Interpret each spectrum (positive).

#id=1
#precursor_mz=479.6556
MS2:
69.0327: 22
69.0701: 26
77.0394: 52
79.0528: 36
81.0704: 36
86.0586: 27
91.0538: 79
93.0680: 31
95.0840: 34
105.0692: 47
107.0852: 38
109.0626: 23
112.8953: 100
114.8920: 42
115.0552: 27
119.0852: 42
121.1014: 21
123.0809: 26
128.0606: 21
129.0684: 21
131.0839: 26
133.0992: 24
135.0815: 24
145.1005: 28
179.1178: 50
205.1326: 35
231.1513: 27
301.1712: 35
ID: Small ions: 123.0809 C8H11O+, 121.1014 C9H13+, 119.0852 C9H11+, 107.0852 C8H11+, 91.0538 C7H7+, 81.0704 C6H9+, 69.0701 C5H9+. Elutes at 8.7 min.

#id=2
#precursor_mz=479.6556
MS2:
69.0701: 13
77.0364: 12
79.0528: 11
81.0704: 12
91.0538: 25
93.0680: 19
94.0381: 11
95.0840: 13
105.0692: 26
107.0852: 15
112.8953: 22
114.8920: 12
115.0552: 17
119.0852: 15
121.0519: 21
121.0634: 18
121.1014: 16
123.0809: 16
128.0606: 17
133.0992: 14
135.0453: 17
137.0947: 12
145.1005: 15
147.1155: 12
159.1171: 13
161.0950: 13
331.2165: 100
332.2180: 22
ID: Small ions: 159.1171 C12H15+, 123.0809 C8H11O+, 121.1014 C9H13+, 119.0852 C9H11+, 107.0852 C8H11+, 91.0538 C7H7+, 81.0704 C6H9+, 69.0701 C5H9+. Elutes at 8.7 min.

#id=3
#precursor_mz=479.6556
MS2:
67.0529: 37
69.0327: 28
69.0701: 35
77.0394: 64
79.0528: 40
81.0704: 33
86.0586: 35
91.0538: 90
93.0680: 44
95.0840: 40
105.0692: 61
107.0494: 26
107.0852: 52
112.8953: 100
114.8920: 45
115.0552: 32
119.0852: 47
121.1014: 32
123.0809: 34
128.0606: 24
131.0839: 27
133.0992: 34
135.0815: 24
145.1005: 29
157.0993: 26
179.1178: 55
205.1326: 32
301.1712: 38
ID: Small ions: 123.0809 C8H11O+, 121.1014 C9H13+, 119.0852 C9H11+, 107.0852 C8H11+, 107.0494 C7H7O+, 91.0538 C7H7+, 81.0704 C6H9+, 69.0701 C5H9+. Elutes at 8.7 min.

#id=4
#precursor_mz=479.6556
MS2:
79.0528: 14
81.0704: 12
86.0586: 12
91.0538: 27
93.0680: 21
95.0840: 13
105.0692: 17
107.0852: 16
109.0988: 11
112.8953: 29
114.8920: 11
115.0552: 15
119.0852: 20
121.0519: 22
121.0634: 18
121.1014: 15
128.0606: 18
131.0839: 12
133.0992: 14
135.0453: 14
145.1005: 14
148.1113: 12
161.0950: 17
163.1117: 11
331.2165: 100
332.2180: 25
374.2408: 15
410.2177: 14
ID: Small ions: 163.1117 C11H15O+, 121.1014 C9H13+, 119.0852 C9H11+, 107.0852 C8H11+, 91.0538 C7H7+, 81.0704 C6H9+. Elutes at 8.8 min.

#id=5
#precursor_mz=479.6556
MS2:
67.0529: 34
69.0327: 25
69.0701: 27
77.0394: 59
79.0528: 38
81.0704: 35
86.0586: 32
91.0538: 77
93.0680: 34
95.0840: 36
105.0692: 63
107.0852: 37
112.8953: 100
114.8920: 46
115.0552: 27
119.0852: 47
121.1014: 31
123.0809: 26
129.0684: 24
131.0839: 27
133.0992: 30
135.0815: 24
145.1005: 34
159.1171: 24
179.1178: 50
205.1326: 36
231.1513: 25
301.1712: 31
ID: Small ions: 159.1171 C12H15+, 123.0809 C8H11O+, 121.1014 C9H13+, 119.0852 C9H11+, 107.0852 C8H11+, 91.0538 C7H7+, 81.0704 C6H9+, 69.0701 C5H9+. Elutes at 8.7 min.

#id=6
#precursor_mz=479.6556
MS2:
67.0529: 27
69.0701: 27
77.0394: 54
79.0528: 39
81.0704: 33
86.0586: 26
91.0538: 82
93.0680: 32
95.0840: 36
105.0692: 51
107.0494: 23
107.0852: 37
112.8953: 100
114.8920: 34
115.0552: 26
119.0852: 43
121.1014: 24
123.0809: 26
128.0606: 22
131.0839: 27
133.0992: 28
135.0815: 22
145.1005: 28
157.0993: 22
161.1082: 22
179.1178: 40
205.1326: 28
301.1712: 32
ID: Small ions: 123.0809 C8H11O+, 121.1014 C9H13+, 119.0852 C9H11+, 107.0852 C8H11+, 107.0494 C7H7O+, 91.0538 C7H7+, 81.0704 C6H9+, 69.0701 C5H9+. Elutes at 8.7 min.

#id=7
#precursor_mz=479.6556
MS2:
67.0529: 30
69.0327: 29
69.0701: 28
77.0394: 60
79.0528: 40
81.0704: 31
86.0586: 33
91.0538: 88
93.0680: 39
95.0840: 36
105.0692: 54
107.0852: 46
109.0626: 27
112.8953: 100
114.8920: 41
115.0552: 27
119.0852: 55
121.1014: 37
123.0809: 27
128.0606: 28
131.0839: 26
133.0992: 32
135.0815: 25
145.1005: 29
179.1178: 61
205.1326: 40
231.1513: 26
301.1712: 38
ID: Small ions: 123.0809 C8H11O+, 121.1014 C9H13+, 119.0852 C9H11+, 107.0852 C8H11+, 91.0538 C7H7+, 81.0704 C6H9+, 69.0701 C5H9+. Elutes at 8.8 min.

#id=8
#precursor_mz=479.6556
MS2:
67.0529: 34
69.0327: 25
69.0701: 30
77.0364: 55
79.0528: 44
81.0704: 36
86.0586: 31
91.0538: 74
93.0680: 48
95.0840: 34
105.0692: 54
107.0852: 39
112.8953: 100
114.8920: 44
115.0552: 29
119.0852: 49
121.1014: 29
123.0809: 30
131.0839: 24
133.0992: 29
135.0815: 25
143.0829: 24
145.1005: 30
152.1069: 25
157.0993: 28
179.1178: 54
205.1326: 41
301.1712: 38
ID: Small ions: 152.1069 C9H14NO+, 123.0809 C8H11O+, 121.1014 C9H13+, 119.0852 C9H11+, 107.0852 C8H11+, 91.0538 C7H7+, 81.0704 C6H9+, 69.0701 C5H9+. Elutes at 8.8 min.

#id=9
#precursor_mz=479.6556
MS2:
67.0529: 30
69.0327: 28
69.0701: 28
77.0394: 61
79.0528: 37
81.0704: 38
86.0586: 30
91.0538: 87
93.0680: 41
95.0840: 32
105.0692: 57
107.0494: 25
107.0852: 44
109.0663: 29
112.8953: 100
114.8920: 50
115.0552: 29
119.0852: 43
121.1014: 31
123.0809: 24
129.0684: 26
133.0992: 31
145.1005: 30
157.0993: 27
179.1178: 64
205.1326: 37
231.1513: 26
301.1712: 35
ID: Small ions: 123.0809 C8H11O+, 121.1014 C9H13+, 119.0852 C9H11+, 107.0852 C8H11+, 107.0494 C7H7O+, 91.0538 C7H7+, 81.0704 C6H9+, 69.0701 C5H9+. Elutes at 8.8 min.

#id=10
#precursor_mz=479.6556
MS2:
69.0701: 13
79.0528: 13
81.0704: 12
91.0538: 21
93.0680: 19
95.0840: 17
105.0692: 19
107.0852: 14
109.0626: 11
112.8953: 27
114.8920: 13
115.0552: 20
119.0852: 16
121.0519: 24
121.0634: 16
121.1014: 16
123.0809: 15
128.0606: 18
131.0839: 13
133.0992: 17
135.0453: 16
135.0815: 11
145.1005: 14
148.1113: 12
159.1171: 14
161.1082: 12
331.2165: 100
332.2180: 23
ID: Small ions: 159.1171 C12H15+, 123.0809 C8H11O+, 121.1014 C9H13+, 119.0852 C9H11+, 107.0852 C8H11+, 91.0538 C7H7+, 81.0704 C6H9+, 69.0701 C5H9+. Elutes at 8.7 min.

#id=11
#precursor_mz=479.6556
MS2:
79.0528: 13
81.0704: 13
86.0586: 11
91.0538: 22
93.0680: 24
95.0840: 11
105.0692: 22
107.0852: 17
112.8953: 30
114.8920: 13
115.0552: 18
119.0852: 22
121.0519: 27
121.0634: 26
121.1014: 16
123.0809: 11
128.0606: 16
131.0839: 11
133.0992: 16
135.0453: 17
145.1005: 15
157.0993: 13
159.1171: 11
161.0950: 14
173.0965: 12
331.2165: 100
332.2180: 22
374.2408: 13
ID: Small ions: 159.1171 C12H15+, 123.0809 C8H11O+, 121.1014 C9H13+, 119.0852 C9H11+, 107.0852 C8H11+, 91.0538 C7H7+, 81.0704 C6H9+. Elutes at 8.8 min.

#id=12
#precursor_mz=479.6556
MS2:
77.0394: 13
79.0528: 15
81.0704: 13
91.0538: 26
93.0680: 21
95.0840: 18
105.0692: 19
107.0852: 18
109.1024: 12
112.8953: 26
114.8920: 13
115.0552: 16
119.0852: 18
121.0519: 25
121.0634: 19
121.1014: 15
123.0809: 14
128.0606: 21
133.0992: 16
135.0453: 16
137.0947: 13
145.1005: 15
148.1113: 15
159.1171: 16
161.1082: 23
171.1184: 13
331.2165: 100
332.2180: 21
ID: Small ions: 159.1171 C12H15+, 123.0809 C8H11O+, 121.1014 C9H13+, 119.0852 C9H11+, 107.0852 C8H11+, 91.0538 C7H7+, 81.0704 C6H9+. Elutes at 8.7 min.

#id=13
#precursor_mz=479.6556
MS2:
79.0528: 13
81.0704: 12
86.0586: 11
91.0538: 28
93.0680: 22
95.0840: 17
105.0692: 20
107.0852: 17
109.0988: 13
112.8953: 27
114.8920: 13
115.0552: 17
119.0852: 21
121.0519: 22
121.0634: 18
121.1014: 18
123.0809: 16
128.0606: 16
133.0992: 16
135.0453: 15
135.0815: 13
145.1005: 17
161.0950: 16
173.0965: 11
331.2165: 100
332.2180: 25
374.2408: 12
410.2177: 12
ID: Small ions: 123.0809 C8H11O+, 121.1014 C9H13+, 119.0852 C9H11+, 107.0852 C8H11+, 91.0538 C7H7+, 81.0704 C6H9+. Elutes at 8.8 min.

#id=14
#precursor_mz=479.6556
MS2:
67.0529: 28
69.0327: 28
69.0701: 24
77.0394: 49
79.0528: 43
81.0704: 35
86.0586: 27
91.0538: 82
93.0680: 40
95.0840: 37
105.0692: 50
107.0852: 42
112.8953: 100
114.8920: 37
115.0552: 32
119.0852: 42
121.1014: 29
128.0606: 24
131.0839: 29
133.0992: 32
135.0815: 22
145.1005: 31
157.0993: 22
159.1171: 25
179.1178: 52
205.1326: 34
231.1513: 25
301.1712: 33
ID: Small ions: 159.1171 C12H15+, 121.1014 C9H13+, 119.0852 C9H11+, 107.0852 C8H11+, 91.0538 C7H7+, 81.0704 C6H9+, 69.0701 C5H9+. Elutes at 8.8 min.

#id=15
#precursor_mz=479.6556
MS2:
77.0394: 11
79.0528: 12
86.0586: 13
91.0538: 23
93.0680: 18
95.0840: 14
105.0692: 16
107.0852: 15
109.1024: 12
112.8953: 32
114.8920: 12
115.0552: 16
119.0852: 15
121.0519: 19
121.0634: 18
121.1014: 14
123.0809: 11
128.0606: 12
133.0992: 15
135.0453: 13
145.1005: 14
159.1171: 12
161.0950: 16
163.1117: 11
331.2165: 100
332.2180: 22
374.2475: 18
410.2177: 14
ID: Small ions: 163.1117 C11H15O+, 159.1171 C12H15+, 123.0809 C8H11O+, 121.1014 C9H13+, 119.0852 C9H11+, 107.0852 C8H11+, 91.0538 C7H7+. Elutes at 8.8 min.

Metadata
Source given for the study: Water
Preparation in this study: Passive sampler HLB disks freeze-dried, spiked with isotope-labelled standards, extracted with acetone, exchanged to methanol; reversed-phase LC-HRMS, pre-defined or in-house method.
Method: in-house method, reversed-phase LC-HRMS
Material: drinking water passive sampler extract
